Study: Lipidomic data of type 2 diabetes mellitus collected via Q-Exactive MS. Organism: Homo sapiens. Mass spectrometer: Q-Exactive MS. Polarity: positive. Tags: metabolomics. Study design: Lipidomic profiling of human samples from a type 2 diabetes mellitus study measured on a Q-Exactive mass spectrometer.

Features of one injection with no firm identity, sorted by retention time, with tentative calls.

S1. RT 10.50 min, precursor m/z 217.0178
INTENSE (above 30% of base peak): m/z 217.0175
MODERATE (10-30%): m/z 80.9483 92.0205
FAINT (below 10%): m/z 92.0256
Reads as inorganic or metal-containing ion. This scan alone may not settle the call. Estimated probability 0.78.

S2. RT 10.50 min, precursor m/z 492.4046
INTENSE (above 30% of base peak): m/z 57.0707 [C4H9+] 71.0862 [C5H11+] 85.1017 [C6H13+] 149.0233 [C8H5O3+]
MODERATE (10-30%): m/z 99.1171 [C7H15+] 100.1124 141.1637 [C10H21+] 289.1800 447.3458
FAINT (below 10%): m/z 83.0861 167.0333 [C8H7O4+] 307.1902 [C18H27O4+ (C12H27N lost)]
Tentatively Diundecyl phthalate, CCCCCCCCCCCOC(=O)c1ccccc1C(=O)OCCCCCCCCCCC or a related isomer (C30H50O4, [M+NH4]+). Estimated probability 0.58.
Possible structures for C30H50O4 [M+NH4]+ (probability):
  Diundecyl phthalate, CCCCCCCCCCCOC(=O)c1ccccc1C(=O)OCCCCCCCCCCC: 0.09
  1-O-decyl 2-O-dodecyl benzene-1,2-dicarboxylate, CCCCCCCCCCCCOC(=O)c1ccccc1C(=O)OCCCCCCCCCC: 0.04
  bis(9-methyldecyl) benzene-1,2-dicarboxylate, CC(C)CCCCCCCCOC(=O)c1ccccc1C(=O)OCCCCCCCCC(C)C: 0.03
  none of these: 0.84

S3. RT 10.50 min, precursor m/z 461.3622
INTENSE (above 30% of base peak): m/z 57.0707 [C4H9+] 71.0862 [C5H11+] 85.1017 [C6H13+] 149.0232 [C8H5O3+]
MODERATE (10-30%): m/z 99.1173 [C7H15+]
FAINT (below 10%): m/z 83.0858 141.1635 155.1791
Tentatively CC(C)CCCCCCCCOC(=O)c1ccccc1C(=O)OCCCCCCCC(C)C or a related isomer (C29H48O4, [M+H]+). Estimated probability 0.51.
Possible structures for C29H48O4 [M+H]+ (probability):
  CC(C)CCCCCCCCOC(=O)c1ccccc1C(=O)OCCCCCCCC(C)C: 0.16
  1-O-decyl 2-O-undecyl benzene-1,2-dicarboxylate, CCCCCCCCCCCOC(=O)c1ccccc1C(=O)OCCCCCCCCCC: 0.08
  CC(C)CCCCCCCCCCOC(=O)c1ccccc1C(=O)OCCCCCC(C)C: 0.05
  1-O-decyl 2-O-(9-methyldecyl) benzene-1,2-dicarboxylate, CCCCCCCCCCOC(=O)c1ccccc1C(=O)OCCCCCCCCC(C)C: 0.04
  2-O-(8-methylnonyl) 1-O-undecyl benzene-1,2-dicarboxylate, CCCCCCCCCCCOC(=O)c1ccccc1C(=O)OCCCCCCCC(C)C: 0.03
  none of these: 0.64
